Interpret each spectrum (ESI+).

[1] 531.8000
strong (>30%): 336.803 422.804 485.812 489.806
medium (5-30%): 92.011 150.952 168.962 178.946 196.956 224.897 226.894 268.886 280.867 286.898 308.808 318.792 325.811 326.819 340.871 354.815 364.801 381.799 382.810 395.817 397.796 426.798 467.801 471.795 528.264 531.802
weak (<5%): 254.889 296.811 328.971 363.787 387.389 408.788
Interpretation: Reads as inorganic or metal-containing ion. Retention 507 s.

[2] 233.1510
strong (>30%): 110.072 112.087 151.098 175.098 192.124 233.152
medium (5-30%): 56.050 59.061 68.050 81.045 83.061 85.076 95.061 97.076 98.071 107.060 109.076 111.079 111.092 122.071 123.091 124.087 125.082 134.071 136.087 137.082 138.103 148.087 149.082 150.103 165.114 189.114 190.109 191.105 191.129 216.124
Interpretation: Tentative composition C11H17N6+. Another ion of the same compound would help confirm this. Retention 443 s.
Peaks: m/z 56.050 C3H6N+ | m/z 59.061 C2H7N2+ | m/z 68.050 C4H6N+ | m/z 81.045 C4H5N2+ | m/z 83.061 C4H7N2+ | m/z 85.076 C4H9N2+ | m/z 95.061 C5H7N2+ | m/z 97.076 C5H9N2+ | m/z 98.071 C4H8N3+ | m/z 107.060 C6H7N2+ | m/z 109.076 C6H9N2+ | m/z 110.072 C5H8N3+ | m/z 111.092 C6H11N2+ | m/z 112.087 C5H10N3+ | m/z 122.071 C6H8N3+ | m/z 123.091 C7H11N2+ | m/z 124.087 C6H10N3+ | m/z 125.082 C5H9N4+ | m/z 134.071 C7H8N3+ loss of C4H9N3 | m/z 136.087 C7H10N3+ loss of C4H7N3 | m/z 137.082 C6H9N4+ loss of C5H8N2 | m/z 138.103 C7H12N3+ loss of C4H5N3 | m/z 148.087 C8H10N3+ loss of C3H7N3 | m/z 149.082 C7H9N4+ loss of C4H8N2 | m/z 150.103 C8H12N3+ loss of C3H5N3 | m/z 151.098 C7H11N4+ loss of C4H6N2 | m/z 165.114 C8H13N4+ loss of C3H4N2 | m/z 175.098 C9H11N4+ loss of C2H6N2 | m/z 189.114 C10H13N4+ loss of CH4N2 | m/z 190.109 C9H12N5+ loss of C2H5N | m/z 191.105 C8H11N6+ loss of C3H6 | m/z 191.129 C10H15N4+ loss of CH2N2 | m/z 192.124 C9H14N5+ loss of C2H3N | m/z 216.124 C11H14N5+ loss of NH3 | m/z 233.152 C11H17N6+ (precursor)

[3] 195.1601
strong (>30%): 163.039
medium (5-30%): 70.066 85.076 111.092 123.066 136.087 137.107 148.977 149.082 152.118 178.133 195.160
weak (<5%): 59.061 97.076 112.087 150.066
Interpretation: Tentative composition C10H19N4+. Some main peaks are unassigned, so the spectrum may be mixed. Retention 400 s.

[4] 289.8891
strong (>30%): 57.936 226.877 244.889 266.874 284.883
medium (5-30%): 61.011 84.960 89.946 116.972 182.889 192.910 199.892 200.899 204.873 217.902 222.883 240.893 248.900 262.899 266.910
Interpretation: Reads as inorganic or metal-containing ion. Retention 509 s.

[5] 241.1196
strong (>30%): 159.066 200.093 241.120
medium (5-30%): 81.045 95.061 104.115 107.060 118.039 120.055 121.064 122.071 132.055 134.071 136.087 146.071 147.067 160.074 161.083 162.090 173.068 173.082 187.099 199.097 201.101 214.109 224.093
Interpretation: Mass differences fit NH3 to 224.093, HCN to 214.109, C6H10O4 to 95.061. Formula candidates: C11H17N2O4+ (score 0.77, explains 79%); C12H13N6+ (score 0.22, explains 96%). Top candidate: [M+H]+ of C11H16N2O4. Under C11H17N2O4+: fragments: 224.093 C11H14NO4+, 214.109 C10H16NO4+, 200.093 C9H14NO4+, 199.097 C10H15O4+, 173.082 C8H13O4+, 162.090 C10H12NO+, 159.066 C7H11O4+, 147.067 C6H11O4+, 121.064 C8H9O+, 107.060 C6H7N2+, 95.061 C5H7N2+, 81.045 C4H5N2+. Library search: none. Retention 504 s.

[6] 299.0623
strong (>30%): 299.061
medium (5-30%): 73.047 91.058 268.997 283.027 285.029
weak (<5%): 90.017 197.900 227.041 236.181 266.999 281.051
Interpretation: Reads as metal adduct ion. Retention 347 s.

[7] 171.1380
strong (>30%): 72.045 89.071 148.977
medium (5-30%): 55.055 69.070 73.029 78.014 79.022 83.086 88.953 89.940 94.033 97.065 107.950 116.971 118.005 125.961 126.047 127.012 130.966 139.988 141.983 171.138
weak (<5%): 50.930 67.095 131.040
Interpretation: C10H19O2+; most likely C10H18O2 as [M+H]+. No structure assigned. Some main peaks are unassigned, so the spectrum may be mixed. Retention 222 s.

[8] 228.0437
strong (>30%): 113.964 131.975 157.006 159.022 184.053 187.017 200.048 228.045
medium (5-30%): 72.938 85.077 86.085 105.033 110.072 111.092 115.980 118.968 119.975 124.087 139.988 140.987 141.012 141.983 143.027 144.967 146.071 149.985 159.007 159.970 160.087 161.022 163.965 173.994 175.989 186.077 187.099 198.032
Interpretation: Reads as iron adduct ion (FeC7H17O3Na+). Retention 482 s.

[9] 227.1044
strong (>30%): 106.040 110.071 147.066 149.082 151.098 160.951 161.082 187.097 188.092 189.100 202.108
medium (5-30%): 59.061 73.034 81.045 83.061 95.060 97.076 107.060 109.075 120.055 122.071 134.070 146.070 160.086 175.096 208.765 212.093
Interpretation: Mass differences fit C5H8O4 to 95.060, C6H10O4 to 81.045. Fragments with one fitting formula: 97.076 C5H9N2+, 95.060 C5H7N2+, 83.061 C4H7N2+, 81.045 C4H5N2+, 59.061 C2H7N2+. Formula candidates: C11H11N6+ (score 0.42, explains 85%). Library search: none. Retention 441 s.

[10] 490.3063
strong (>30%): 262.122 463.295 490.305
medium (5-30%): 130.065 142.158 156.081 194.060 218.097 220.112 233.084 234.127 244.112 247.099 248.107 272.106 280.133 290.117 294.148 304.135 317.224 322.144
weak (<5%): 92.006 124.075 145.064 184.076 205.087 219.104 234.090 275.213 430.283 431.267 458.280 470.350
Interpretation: Mass differences fit HCN to 463.295. Fragments with one fitting formula: 142.158 C9H20N+. Formula candidates: C30H40N3O3+ (score 0.09, explains 100%). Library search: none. Retention 349 s.

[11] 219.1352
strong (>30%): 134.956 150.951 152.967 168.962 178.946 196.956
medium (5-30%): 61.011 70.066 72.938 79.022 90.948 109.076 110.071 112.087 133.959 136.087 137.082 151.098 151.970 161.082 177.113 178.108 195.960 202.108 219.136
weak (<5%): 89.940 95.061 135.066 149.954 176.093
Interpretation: Tentative composition C10H15N6+. This scan alone may not settle the call. Some main peaks are unassigned, so the spectrum may be mixed. Retention 411 s.

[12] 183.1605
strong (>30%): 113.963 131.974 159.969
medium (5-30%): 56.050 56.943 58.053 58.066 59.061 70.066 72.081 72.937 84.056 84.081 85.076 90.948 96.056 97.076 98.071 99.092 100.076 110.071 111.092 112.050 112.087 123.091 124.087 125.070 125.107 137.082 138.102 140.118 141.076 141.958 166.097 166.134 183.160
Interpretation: C9H19N4+; most likely C9H18N4 as [M+H]+. No structure assigned. Some main peaks are unassigned, so the spectrum may be mixed. Retention 437 s.

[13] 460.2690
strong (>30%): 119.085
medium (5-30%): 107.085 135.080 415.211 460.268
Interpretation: Mass differences fit C2H7N to 415.211. No formula scored well. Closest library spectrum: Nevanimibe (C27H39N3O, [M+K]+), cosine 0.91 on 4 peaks; too weak to name it. Retention 228 s.

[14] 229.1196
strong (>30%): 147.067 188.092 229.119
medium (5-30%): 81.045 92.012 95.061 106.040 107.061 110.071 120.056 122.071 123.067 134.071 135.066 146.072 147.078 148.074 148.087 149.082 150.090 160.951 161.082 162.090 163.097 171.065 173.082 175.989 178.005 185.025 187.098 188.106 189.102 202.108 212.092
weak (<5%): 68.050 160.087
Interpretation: Tentative composition C11H13N6+. Retention 496 s.
Peaks: m/z 68.050 C4H6N+ | m/z 81.045 C4H5N2+ | m/z 95.061 C5H7N2+ | m/z 106.040 C5H4N3+ | m/z 107.061 C6H7N2+ | m/z 110.071 C5H8N3+ | m/z 120.056 C6H6N3+ | m/z 122.071 C6H8N3+ | m/z 123.067 C5H7N4+ | m/z 134.071 C7H8N3+ loss of C4H5N3 | m/z 135.066 C6H7N4+ loss of C5H6N2 | m/z 146.072 C8H8N3+ loss of C3H5N3 | m/z 147.067 C7H7N4+ loss of C4H6N2 | m/z 148.087 C8H10N3+ loss of C3H3N3 | m/z 149.082 C7H9N4+ loss of C4H4N2 | m/z 160.087 C9H10N3+ loss of C2H3N3 | m/z 161.082 C8H9N4+ loss of C3H4N2 | m/z 163.097 C8H11N4+ loss of C3H2N2 | m/z 171.065 C9H7N4+ loss of C2H6N2 | m/z 173.082 C9H9N4+ loss of C2H4N2 | m/z 187.098 C10H11N4+ loss of CH2N2 | m/z 188.092 C9H10N5+ loss of C2H3N | m/z 202.108 C10H12N5+ loss of HCN | m/z 212.092 C11H10N5+ loss of NH3 | m/z 229.119 C11H13N6+ (precursor)

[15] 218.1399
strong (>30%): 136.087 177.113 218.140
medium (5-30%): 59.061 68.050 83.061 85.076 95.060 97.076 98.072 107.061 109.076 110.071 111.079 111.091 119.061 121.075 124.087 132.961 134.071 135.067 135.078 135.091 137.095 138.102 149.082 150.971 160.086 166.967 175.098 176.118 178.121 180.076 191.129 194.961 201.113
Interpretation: The ion is C11H16N5+. This scan alone may not settle the call. Retention 435 s.
Peaks: m/z 59.061 C2H7N2+ | m/z 68.050 C4H6N+ | m/z 83.061 C4H7N2+ | m/z 85.076 C4H9N2+ | m/z 95.060 C5H7N2+ | m/z 97.076 C5H9N2+ | m/z 98.072 C4H8N3+ | m/z 107.061 C6H7N2+ | m/z 109.076 C6H9N2+ | m/z 110.071 C5H8N3+ | m/z 111.091 C6H11N2+ | m/z 119.061 C7H7N2+ loss of C4H9N3 | m/z 121.075 C7H9N2+ loss of C4H7N3 | m/z 124.087 C6H10N3+ loss of C5H6N2 | m/z 134.071 C7H8N3+ loss of C4H8N2 | m/z 135.067 C6H7N4+ loss of C5H9N | m/z 135.091 C8H11N2+ loss of C3H5N3 | m/z 136.087 C7H10N3+ loss of C4H6N2 | m/z 138.102 C7H12N3+ loss of C4H4N2 | m/z 149.082 C7H9N4+ loss of C4H7N | m/z 160.086 C9H10N3+ loss of C2H6N2 | m/z 175.098 C9H11N4+ loss of C2H5N | m/z 176.118 C10H14N3+ loss of CH2N2 | m/z 191.129 C10H15N4+ loss of HCN | m/z 201.113 C11H13N4+ loss of NH3 | m/z 218.140 C11H16N5+ (precursor)

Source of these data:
Instrument: LTQ Orbitrap
Preparation in this study: Pure compounds analysed on an LTQ Orbitrap in positive ionisation mode.
Sample: method: LTQ Orbitrap, positive mode; material: pure plant-derived natural compound; run type: standard
Dataset: MSMS-Chooser-[PF021361-STds]
MassIVE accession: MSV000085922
